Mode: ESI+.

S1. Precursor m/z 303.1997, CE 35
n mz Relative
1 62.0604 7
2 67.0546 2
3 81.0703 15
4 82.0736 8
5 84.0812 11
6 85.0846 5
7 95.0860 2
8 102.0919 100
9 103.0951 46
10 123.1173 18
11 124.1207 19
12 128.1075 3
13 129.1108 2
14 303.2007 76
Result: Tentatively CC1(C)CC(OC(=O)CCC(=O)O)CC(C)(C)N1CCO (C15H27NO5, [M+H]+). What was isolated is the M+1 isotope of that ion. Estimated probability 0.60. Retention time: 183 s.

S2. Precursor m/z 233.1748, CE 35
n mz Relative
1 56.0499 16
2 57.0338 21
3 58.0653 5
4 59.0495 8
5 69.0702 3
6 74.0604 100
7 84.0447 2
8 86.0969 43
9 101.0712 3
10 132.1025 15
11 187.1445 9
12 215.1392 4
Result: Formula: undetermined. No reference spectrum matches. The spectrum may be mixed. Retention time: 184 s.

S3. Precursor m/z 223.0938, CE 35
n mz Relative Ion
1 95.0245 3
2 112.0512 100 C4H6N3O+ (loss of C4H5N3O)
Result: Composition C8H11N6O2+; not identified further. Likely class: Diazines. Estimated probability 1.00. Retention time: 184 s.

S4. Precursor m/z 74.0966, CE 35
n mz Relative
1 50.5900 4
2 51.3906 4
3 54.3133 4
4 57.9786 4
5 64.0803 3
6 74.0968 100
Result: Composition C4H12N+; not identified further. This scan alone may not settle the call. Retention time: 184 s.

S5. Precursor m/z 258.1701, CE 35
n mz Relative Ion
1 57.0702 100 C4H9+
2 58.0655 97 C3H8N+
3 62.0604 93 C2H8NO+ (loss of C11H16O3)
4 71.0859 74 C5H11+ (loss of C8H13NO4)
5 81.0703 14 C6H9+ (loss of C7H15NO4)
6 85.1016 23 C6H13+ (loss of C7H11NO4)
7 123.1173 18 C9H15+ (loss of C4H9NO4)
8 240.2694 63
9 258.1708 50 precursor
Result: Best ion formula, uncertain: C13H24NO4+. Estimated probability 0.69. The spectrum may be mixed. Retention time: 185 s.

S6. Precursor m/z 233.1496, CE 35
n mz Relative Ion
1 56.0499 10 C3H6N+ (loss of C7H15NO4)
2 57.0338 9 C3H5O+ (loss of C7H16N2O3)
3 58.0654 2
4 59.0494 7 C3H7O+ (loss of C7H14N2O3)
5 69.0701 3
6 74.0604 100 C3H8NO+ (loss of C7H13NO3)
7 81.0704 2
8 84.0448 3
9 86.0969 37 C5H12N+ (loss of C5H9NO4)
10 132.1024 17 C6H14NO2+ (loss of C4H7NO2)
11 187.1450 8 C9H19N2O2+ (loss of CH2O2)
12 215.1399 3
13 233.1504 5 precursor
Result: Likely formula C10H20N2O4 ([M+H]+, ion C10H21N2O4+). Estimated probability 0.99. Retention time: 185 s.
Possible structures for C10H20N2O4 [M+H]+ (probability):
- Threonylleucine, CC(C)CC(NC(=O)C(N)C(C)O)C(=O)O: 0.30
- Thr-Ile, CCC(C)C(NC(=O)C(N)C(C)O)C(=O)O: 0.10
- not listed: 0.60

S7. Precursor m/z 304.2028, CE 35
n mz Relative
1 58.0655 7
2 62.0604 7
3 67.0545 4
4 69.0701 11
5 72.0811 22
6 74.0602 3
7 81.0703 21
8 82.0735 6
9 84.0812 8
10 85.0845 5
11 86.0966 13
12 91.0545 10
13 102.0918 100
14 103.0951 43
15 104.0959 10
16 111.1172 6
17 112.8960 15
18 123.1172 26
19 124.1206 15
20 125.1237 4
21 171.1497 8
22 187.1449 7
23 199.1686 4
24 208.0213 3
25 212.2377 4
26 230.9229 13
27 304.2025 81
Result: Best ion formula, uncertain: C15H28NO5+. What was isolated is the M+2 isotope of that ion. Estimated probability 0.73. The spectrum may be mixed. Retention time: 185 s.

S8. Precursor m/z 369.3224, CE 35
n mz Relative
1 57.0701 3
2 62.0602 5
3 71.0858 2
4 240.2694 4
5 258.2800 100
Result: Formula candidates: C20H41N4O2+ (71% of fragment height). Top candidate: [M+H]+ of C20H40N4O2. If C20H41N4O2+: fragment formulas: 258.2800 C16H36NO+, 240.2694 C16H34N+, 62.0602 C2H8NO+. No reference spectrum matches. Retention time: 185 s.

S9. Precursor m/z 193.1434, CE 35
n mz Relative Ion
1 51.7586 4
2 51.7985 4
3 53.6137 4
4 57.0339 4
5 59.0495 100 C3H7O+ (loss of C6H14O3)
6 60.7267 4
7 73.6702 4
8 76.3501 4
9 134.4415 4
10 173.5468 12
Result: Likely formula C9H20O4 ([M+H]+, ion C9H21O4+). Estimated probability 0.97. Retention time: 186 s.
Possible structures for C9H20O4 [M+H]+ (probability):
- 2-[2-(2-hydroxypropoxy)propoxy]propan-1-ol, CC(O)COC(C)COC(C)CO: 0.19
- 1-[2-(2-hydroxypropoxy)propoxy]propan-2-ol, CC(O)COCC(C)OCC(C)O: 0.10
- 3-[3-(3-hydroxypropoxy)propoxy]propan-1-ol, OCCCOCCCOCCCO: 0.07
- not listed: 0.64

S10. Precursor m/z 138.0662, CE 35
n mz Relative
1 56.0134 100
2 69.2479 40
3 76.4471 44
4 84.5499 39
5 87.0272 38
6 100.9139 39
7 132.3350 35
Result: Composition C6H8N3O+; not identified further. Much of the strong signal is not assigned to this ion. Retention time: 186 s.

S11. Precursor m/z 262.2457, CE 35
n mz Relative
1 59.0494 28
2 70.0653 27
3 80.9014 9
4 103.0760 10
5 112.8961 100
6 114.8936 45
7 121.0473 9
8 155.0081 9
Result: Formula: undetermined. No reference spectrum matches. The spectrum may be mixed. Retention time: 186 s.

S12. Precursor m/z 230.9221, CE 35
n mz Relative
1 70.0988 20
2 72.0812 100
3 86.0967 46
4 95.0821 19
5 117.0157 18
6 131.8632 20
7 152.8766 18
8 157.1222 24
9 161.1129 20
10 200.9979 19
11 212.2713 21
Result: Precursor loses C6H6 to 152.8766. Formula: undetermined. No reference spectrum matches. Retention time: 186 s.

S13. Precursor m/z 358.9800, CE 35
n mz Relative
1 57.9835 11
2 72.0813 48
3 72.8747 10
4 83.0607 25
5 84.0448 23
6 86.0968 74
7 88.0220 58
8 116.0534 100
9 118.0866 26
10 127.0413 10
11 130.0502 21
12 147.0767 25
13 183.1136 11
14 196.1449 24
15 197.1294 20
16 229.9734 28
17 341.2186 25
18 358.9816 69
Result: Formula: undetermined. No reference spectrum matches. Retention time: 186 s.

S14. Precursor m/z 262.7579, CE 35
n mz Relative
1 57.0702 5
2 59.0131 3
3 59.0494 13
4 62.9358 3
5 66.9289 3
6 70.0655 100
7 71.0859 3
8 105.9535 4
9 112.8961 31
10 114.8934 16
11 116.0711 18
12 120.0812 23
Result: Reads as inorganic or metal-containing ion. This scan alone may not settle the call. Estimated probability 0.78. The spectrum may be mixed. Retention time: 186 s.

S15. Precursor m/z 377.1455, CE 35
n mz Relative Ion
1 73.0053 9
2 112.8963 13
3 155.0723 9
4 158.9291 10
5 172.0872 23 C10H10N3+
6 200.0817 10
7 212.8334 9
8 243.0885 58 C12H11N4O2+ (loss of C5H10O4)
9 302.0668 10 C15H12NO6+ (loss of C2H9N3)
10 367.2099 11
11 377.1471 100 precursor
Result: Tentatively Riboflavin, Cc1cc2nc3c(=O)[nH]c(=O)nc-3n(CC(O)C(O)C(O)CO)c2cc1C (C17H20N4O6, [M+H]+). Estimated probability 0.60. Retention time: 186 s.
Possible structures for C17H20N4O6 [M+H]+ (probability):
- Riboflavin, Cc1cc2nc3c(=O)[nH]c(=O)nc-3n(CC(O)C(O)C(O)CO)c2cc1C: 0.60
- Cc1cc2nc3[nH]c(=O)n(CC(O)C(O)C(O)CO)c(=O)c3nc2cc1C: 0.08
- Cc1cc2nc(-c3nnco3)c(=O)n(CC(O)C(O)C(O)CO)c2cc1C: 0.07
- Cc1cccc2c1nc1c(=O)n(C)c(=O)nc-1n2CC(O)C(O)C(O)CO: 0.05
- not listed: 0.20

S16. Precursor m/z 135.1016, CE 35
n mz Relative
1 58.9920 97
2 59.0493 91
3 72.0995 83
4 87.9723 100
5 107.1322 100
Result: Likely formula C6H14O3 ([M+H]+, ion C6H15O3+). Much of the strong signal is not assigned to this ion. Retention time: 186 s.

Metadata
Organism: Vibrio cholerae
Instrument: Thermo Fusion Orbitrap
Material: bacterial cells
Method: hilic pos
Strain: N16961 background
Dataset: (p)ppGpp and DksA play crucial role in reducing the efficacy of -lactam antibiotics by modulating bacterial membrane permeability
